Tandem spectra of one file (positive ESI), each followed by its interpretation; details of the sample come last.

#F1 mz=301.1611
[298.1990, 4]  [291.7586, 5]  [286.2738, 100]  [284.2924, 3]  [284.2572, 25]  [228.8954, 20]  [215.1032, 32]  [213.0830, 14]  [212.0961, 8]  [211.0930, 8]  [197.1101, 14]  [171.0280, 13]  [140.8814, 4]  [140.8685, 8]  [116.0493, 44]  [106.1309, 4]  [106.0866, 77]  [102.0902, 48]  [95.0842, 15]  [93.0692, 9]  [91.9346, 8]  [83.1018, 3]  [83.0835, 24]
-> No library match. No confident formula. Fragments with one fitting formula: 106.0866 C4H12NO2+, 93.0692 C7H9+. RT = 831 s

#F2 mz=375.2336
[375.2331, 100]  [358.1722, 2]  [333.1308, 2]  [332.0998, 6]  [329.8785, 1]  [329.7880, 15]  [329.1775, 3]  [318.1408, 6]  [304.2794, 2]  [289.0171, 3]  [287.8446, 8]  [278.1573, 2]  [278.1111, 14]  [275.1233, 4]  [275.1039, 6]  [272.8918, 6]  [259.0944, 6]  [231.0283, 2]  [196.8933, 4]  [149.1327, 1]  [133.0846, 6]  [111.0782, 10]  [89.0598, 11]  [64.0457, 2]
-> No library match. No confident formula. Fragments with one fitting formula: 149.1327 C11H17+, 89.0598 C4H9O2+. RT = 853 s

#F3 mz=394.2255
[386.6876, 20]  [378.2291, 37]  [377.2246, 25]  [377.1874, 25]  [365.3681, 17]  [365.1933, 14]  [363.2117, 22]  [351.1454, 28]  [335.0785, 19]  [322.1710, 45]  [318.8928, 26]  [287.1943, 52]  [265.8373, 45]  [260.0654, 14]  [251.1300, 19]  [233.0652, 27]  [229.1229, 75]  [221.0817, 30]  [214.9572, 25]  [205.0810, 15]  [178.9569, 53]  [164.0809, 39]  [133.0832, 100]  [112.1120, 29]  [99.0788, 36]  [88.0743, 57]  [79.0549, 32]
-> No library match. No confident formula. Fragments with one fitting formula: 112.1120 C7H14N+, 79.0549 C6H7+. RT = 861 s

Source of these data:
Sample origin: Homo sapiens
MS platform: 6540 Q-TOF LC/MS
Material: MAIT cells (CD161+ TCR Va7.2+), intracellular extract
Time: 16 h
Treatment: IL-12/IL-18 cytokines
Data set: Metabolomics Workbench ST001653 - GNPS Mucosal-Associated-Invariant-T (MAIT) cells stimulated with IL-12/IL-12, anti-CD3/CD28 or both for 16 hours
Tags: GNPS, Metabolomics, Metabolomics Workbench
